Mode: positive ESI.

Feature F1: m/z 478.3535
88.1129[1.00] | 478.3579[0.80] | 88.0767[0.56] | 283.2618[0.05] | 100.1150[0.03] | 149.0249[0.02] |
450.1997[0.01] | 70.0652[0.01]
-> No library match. Candidate ion formulas, none certain: C28H48NO5+ (score 0.22, explains 82%). By mass alone: 88.1129 C5H14N+, 88.0767 C4H10NO+. RT = 197 s

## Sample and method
Organism or sample type: Homo sapiens
Method: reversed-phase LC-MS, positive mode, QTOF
Clinical group: healthy control
Material: plasma
Treatment: rest
Title: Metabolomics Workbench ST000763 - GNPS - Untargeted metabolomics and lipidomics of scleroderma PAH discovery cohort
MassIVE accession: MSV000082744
